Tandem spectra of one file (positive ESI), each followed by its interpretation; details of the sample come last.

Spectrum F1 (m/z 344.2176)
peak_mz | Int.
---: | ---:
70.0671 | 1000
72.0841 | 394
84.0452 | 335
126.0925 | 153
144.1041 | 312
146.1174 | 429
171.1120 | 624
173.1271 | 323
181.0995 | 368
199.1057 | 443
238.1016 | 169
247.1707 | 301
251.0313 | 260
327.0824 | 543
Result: Ion formula C16H30N3O5+; adduct and structure open. This scan alone may not settle the call. Elutes at 10.1 min.

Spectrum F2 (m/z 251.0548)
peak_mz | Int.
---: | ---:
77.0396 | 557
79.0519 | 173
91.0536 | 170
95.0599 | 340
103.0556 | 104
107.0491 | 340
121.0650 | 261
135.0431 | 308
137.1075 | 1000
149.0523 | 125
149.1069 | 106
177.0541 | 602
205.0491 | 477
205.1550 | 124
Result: Ion C12H11O6+, likely [M+H]+ of C12H10O6; structure open. Estimated probability 0.87. Elutes at 10.1 min.
Peak assignments: 205.0491: C11H9O4+ | 177.0541: C10H9O3+ | 121.0650: C8H9O+ | 107.0491: C7H7O+ | 103.0556: C8H7+ | 91.0536: C7H7+ | 77.0396: C6H5+

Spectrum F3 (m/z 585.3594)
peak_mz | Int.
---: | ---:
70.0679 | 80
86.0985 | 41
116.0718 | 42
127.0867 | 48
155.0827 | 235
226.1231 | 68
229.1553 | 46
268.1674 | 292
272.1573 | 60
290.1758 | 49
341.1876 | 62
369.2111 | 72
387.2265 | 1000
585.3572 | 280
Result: Best ion formula, uncertain: C27H49N6O8+. This ion alone may not settle the call. Estimated probability 0.78. Elutes at 10.1 min.
Peak assignments: 585.3572: C27H49N6O8+ precursor | 387.2265: C17H31N4O6+ | 369.2111: C12H29N6O7+ | 290.1758: C17H24NO3+ | 272.1573: C7H22N5O6+ | 268.1674: C13H22N3O3+ | 229.1553: C11H21N2O3+ | 226.1231: C15H16NO+ | 155.0827: C7H11N2O2+ | 127.0867: C6H11N2O+ | 116.0718: C5H10NO2+

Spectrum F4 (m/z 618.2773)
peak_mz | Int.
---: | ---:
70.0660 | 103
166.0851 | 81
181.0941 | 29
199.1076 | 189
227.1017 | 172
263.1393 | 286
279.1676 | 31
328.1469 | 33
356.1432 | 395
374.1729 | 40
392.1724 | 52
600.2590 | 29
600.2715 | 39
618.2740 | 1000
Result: Ion C29H40N5O10+, likely [M+H]+ of C29H39N5O10; structure open. Estimated probability 0.90. Elutes at 10.1 min.
Peak assignments: 618.2740: C29H40N5O10+ precursor | 600.2715: C29H38N5O9+ | 374.1729: C19H24N3O5+ | 356.1432: C10H22N5O9+ | 279.1676: C10H23N4O5+ | 263.1393: C14H19N2O3+ | 199.1076: C9H15N2O3+ | 181.0941: C4H13N4O4+ | 70.0660: C4H8N+

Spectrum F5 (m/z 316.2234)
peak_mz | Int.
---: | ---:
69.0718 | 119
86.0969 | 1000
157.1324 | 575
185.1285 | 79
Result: Ion C15H30N3O4+, likely [M+H]+ of C15H29N3O4; structure open. This scan alone may not settle the call. Estimated probability 0.91. Elutes at 10.0 min.
Chance of each structure for C15H29N3O4 [M+H]+: Leu-Ala-Leu, CC(C)CC(N)C(=O)NC(C)C(=O)NC(CC(C)C)C(=O)O: 12% | something else: 88%
Peak assignments: 185.1285: C9H17N2O2+ | 86.0969: C5H12N+

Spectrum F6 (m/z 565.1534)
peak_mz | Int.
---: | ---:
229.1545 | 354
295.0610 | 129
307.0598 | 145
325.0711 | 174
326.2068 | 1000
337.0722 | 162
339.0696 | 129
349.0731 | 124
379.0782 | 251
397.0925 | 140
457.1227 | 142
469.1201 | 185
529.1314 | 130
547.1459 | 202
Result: Ion formula C26H29O14+; adduct and structure open. Some main peaks are unassigned, so the spectrum may be mixed. Elutes at 10.2 min.

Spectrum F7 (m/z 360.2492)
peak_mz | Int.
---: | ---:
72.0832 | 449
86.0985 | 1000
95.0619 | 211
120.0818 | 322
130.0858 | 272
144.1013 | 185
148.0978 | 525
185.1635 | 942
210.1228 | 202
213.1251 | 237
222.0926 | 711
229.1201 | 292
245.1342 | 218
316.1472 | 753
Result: Best ion formula, uncertain: C17H34N3O5+. This ion alone may not settle the call. Elutes at 10.1 min.

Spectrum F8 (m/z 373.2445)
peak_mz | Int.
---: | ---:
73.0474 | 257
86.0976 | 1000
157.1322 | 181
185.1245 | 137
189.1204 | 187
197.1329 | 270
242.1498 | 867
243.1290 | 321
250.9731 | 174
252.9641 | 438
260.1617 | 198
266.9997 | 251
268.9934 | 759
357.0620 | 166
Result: Best ion formula, uncertain: C17H33N4O5+. Elutes at 10.1 min.

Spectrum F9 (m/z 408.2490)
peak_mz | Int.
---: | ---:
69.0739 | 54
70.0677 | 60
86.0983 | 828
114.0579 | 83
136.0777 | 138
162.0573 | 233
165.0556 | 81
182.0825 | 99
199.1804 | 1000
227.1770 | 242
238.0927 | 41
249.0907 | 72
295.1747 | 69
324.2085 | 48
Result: Ion C21H34N3O5+, likely [M+H]+ of C21H33N3O5; structure open. This scan alone may not settle the call. Estimated probability 0.92. Elutes at 10.1 min.
Chance of each structure for C21H33N3O5 [M+H]+: Ile-Ile-Tyr, CCC(C)C(N)C(=O)NC(C(=O)NC(Cc1ccc(O)cc1)C(=O)O)C(C)CC: 10% | Ile-Leu-Tyr, CCC(C)C(N)C(=O)NC(CC(C)C)C(=O)NC(Cc1ccc(O)cc1)C(=O)O: 9% | Leu-Ile-Tyr, CCC(C)C(NC(=O)C(N)CC(C)C)C(=O)NC(Cc1ccc(O)cc1)C(=O)O: 7% | Leu-Leu-Tyr, CC(C)CC(N)C(=O)NC(CC(C)C)C(=O)NC(Cc1ccc(O)cc1)C(=O)O: 6% | something else: 68%
Peak assignments: 324.2085: C20H26N3O+ | 227.1770: C12H23N2O2+ | 199.1804: C11H23N2O+ | 182.0825: C9H12NO3+ | 165.0556: C9H9O3+

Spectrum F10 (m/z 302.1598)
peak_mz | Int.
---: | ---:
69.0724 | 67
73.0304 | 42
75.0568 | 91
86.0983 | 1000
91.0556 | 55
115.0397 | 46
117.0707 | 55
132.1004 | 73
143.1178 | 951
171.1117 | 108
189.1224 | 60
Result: Low-mass fragments fit 117.0707 C9H9+, 91.0556 C7H7+. Elutes at 10.2 min.

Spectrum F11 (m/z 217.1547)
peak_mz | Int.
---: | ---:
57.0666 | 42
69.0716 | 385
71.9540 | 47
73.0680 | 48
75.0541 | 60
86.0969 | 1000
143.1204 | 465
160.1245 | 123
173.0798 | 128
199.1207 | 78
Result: Best ion formula, uncertain: C10H21N2O3+. This spectrum alone may not be enough to confirm it. Elutes at 10.2 min.

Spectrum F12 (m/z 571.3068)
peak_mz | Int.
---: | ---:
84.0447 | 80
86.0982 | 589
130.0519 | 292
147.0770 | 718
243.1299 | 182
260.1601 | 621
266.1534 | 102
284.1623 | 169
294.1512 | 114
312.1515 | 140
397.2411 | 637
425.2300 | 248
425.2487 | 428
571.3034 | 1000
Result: Neutral losses: C6H10O4 to 425.2487. Low-mass fragments fit 84.0447 C4H6NO+. Elutes at 10.2 min.

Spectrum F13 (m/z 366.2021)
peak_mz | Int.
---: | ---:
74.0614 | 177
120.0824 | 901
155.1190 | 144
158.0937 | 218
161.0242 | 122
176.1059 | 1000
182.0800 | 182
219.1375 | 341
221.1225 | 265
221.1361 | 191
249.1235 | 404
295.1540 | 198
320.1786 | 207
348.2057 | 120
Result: Best ion formula, uncertain: C18H28N3O5+. Estimated probability 0.54. Elutes at 10.1 min.
Chance of each structure for C18H27N3O5 [M+H]+: Phe-Thr-Val, CC(C)C(NC(=O)C(NC(=O)C(N)Cc1ccccc1)C(C)O)C(=O)O: 7% | CC(C)C(NC(=O)C(CCO)NC(=O)C(N)Cc1ccccc1)C(=O)O (in silico): 3% | Val-Phe-Thr, CC(C)C(N)C(=O)NC(Cc1ccccc1)C(=O)NC(C(=O)O)C(C)O: 3% | something else: 87%
Peak assignments: 295.1540: C16H23O5+ | 249.1235: C13H17N2O3+ | 219.1375: C14H19O2+ | 161.0242: C9H5O3+ | 158.0937: C6H12N3O2+ | 155.1190: C8H15N2O+ | 74.0614: C3H8NO+

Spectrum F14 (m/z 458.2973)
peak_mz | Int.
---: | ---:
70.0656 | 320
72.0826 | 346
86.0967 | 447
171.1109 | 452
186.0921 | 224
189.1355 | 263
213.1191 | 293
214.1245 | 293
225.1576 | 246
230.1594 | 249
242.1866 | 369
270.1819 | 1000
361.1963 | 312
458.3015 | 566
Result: Best ion formula, uncertain: C21H40N5O6+. Estimated probability 0.80. Elutes at 10.1 min.
Peak assignments: 458.3015: C21H40N5O6+ precursor | 361.1963: C14H27N5O6+• | 270.1819: C13H24N3O3+ | 242.1866: C12H24N3O2+ | 225.1576: C7H21N4O4+ | 214.1245: C14H16NO+ | 213.1191: C5H17N4O5+ | 189.1355: C7H17N4O2+ | 186.0921: C12H12NO+ | 86.0967: C5H12N+ | 70.0656: C4H8N+

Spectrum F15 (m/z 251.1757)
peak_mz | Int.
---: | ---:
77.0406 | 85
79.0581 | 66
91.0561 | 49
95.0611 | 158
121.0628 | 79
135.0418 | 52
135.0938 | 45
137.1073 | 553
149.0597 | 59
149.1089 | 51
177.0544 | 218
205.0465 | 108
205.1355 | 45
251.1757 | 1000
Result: Low-mass fragments fit 137.1073 C8H13N2+, 95.0611 C5H7N2+. Elutes at 10.2 min.

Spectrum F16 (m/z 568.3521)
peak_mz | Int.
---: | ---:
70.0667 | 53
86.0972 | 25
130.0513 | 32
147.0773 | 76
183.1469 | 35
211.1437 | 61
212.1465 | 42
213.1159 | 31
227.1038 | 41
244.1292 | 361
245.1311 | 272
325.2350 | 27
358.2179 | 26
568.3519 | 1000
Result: Ion C27H47N6O7+, likely [M+H]+ of C27H46N6O7; structure open. The selected precursor is its M+1 isotope peak. Estimated probability 0.87. Elutes at 10.1 min.

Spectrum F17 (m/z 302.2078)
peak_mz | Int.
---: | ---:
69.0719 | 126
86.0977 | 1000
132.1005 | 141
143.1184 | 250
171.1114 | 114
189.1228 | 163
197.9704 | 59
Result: Ion C14H28N3O4+, likely [M+H]+ of C14H27N3O4; structure open. This scan alone may not settle the call. Estimated probability 0.92. Elutes at 10.1 min.
Peak assignments: 189.1228: C8H17N2O3+ | 143.1184: C7H15N2O+ | 86.0977: C5H12N+

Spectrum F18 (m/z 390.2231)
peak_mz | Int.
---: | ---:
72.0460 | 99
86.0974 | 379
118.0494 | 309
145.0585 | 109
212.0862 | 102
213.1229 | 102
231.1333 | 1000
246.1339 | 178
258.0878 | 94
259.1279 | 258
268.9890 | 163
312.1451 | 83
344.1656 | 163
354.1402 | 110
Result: Ion C17H32N3O7+, likely [M+H]+ of C17H31N3O7; structure open. Estimated probability 0.72. Elutes at 10.2 min.
Peak assignments: 312.1451: C15H22NO6+ | 259.1279: C11H19N2O5+ | 246.1339: C11H20NO5+ | 231.1333: C10H19N2O4+ | 213.1229: C10H17N2O3+ | 118.0494: C4H8NO3+ | 86.0974: C5H12N+

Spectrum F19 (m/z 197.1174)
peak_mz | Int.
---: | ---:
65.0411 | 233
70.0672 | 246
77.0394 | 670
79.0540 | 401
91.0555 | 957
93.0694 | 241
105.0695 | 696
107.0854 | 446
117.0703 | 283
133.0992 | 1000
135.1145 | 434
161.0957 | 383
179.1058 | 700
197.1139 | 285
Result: Likely Loliolide, CC1(C)CC(O)CC2(C)OC(=O)C=C12 (C11H16O3, [M+H]+). Estimated probability 0.84. Elutes at 10.1 min.
Chance of each structure for C11H16O3 [M+H]+: Loliolide, CC1(C)CC(O)CC2(C)OC(=O)C=C12: 84% | something else: 16%
Peak assignments: 161.0957: C11H13O+ | 117.0703: C9H9+ | 107.0854: C8H11+ | 105.0695: C8H9+ | 93.0694: C7H9+ | 91.0555: C7H7+ | 79.0540: C6H7+ | 77.0394: C6H5+

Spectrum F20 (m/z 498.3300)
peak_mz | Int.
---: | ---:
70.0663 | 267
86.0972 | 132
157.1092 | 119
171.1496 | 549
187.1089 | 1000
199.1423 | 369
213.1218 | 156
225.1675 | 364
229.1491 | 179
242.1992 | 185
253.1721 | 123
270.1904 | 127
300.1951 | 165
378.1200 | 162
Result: Low-mass fragments fit 86.0972 C5H12N+, 70.0663 C4H8N+. Elutes at 10.2 min.

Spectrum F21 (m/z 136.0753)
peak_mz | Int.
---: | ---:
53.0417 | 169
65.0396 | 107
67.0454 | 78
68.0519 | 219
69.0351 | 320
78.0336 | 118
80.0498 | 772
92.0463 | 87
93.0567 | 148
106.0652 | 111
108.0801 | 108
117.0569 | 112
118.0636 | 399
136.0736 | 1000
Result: Neutral losses: CO to 108.0801, CH2O to 106.0652. Low-mass fragments fit 106.0652 C7H8N+, 80.0498 C5H6N+, 78.0336 C5H4N+, 65.0396 C5H5+. Elutes at 10.2 min.

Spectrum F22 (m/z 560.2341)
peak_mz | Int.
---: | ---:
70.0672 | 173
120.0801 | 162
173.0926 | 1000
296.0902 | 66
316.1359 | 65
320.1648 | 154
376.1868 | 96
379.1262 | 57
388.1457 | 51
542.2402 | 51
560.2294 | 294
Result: Ion C26H34N5O9+, likely [M+H]+ of C26H33N5O9; structure open. Estimated probability 0.74. Elutes at 10.2 min.
Chance of each structure for C26H33N5O9 [M+H]+: O=C(O)CCC(NC(=O)C1CCC(=O)N1)C(=O)NC(Cc1ccccc1)C(=O)N1CCCC1C(=O)NCC(=O)O (in silico): 21% | something else: 79%
Peak assignments: 388.1457: C14H22N5O8+ | 379.1262: C16H19N4O7+ | 376.1868: C19H26N3O5+ | 320.1648: C21H22NO2+ | 173.0926: C7H13N2O3+ | 120.0801: C8H10N+

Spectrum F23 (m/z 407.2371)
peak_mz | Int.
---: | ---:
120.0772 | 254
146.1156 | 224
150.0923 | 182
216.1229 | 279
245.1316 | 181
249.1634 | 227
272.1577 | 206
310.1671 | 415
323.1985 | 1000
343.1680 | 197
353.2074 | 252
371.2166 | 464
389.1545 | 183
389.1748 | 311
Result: Neutral losses: 2 H2O to 371.2166, 3 H2O to 353.2074. Low-mass fragments fit 150.0923 C9H12NO+. Elutes at 10.1 min.

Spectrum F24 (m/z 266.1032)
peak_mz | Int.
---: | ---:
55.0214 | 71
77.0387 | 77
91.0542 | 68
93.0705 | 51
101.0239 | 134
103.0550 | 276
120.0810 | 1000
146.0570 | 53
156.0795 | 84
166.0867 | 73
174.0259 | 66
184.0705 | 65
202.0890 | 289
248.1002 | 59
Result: [M+H]+ of C13H15NO5; best candidate, uncertain: N-succinyl-phenylalanine, O=C(O)CCC(=O)NC(Cc1ccccc1)C(=O)O. Class: Carboxylic acids and derivatives. Estimated probability 0.67. Elutes at 10.2 min.
Chance of each structure for C13H15NO5 [M+H]+: N-succinyl-phenylalanine, O=C(O)CCC(=O)NC(Cc1ccccc1)C(=O)O: 67% | something else: 33%
Peak assignments: 166.0867: C9H12NO2+ | 120.0810: C8H10N+ | 103.0550: C8H7+ | 101.0239: C4H5O3+ | 93.0705: C7H9+ | 91.0542: C7H7+ | 77.0387: C6H5+

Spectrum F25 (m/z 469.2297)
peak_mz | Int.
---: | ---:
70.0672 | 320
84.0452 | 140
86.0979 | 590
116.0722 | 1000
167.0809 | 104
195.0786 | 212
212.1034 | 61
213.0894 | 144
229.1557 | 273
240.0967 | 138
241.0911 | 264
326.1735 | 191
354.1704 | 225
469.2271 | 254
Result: Ion formula C21H33N4O8+; adduct and structure open. This scan alone may not settle the call. Elutes at 10.1 min.

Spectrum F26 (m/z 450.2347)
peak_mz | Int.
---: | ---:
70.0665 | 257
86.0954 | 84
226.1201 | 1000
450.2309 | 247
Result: Best ion formula, uncertain: C21H32N5O6+. Estimated probability 0.62. Elutes at 10.0 min.
Peak assignments: 450.2309: C21H32N5O6+ precursor | 226.1201: C10H16N3O3+

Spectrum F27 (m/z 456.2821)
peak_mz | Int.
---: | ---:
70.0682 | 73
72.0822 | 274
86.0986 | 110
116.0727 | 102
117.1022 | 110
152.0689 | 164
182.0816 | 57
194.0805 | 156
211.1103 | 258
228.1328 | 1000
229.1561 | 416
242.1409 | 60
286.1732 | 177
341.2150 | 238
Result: Ion C21H38N5O6+, likely [M+H]+ of C21H37N5O6; structure open. Elutes at 10.1 min.

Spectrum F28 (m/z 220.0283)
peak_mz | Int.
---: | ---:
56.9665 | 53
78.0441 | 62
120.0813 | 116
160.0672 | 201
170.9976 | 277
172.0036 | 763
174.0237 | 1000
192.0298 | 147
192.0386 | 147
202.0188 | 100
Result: Neutral losses: H2O to 202.0188, CH2O2 to 174.0237. Elutes at 10.2 min.

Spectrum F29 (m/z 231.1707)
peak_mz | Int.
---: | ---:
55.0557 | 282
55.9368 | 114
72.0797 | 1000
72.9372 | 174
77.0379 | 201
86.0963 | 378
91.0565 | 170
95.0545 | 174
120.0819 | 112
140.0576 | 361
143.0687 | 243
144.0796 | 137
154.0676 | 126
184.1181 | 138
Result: Ion C11H23N2O3+, likely [M+H]+ of C11H22N2O3; structure open. Elutes at 10.1 min.

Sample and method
Source given for the study: vinegar
Instrument: Agilent 5977B,  TripleTOF5600
Material: commercial vinegar
Dataset: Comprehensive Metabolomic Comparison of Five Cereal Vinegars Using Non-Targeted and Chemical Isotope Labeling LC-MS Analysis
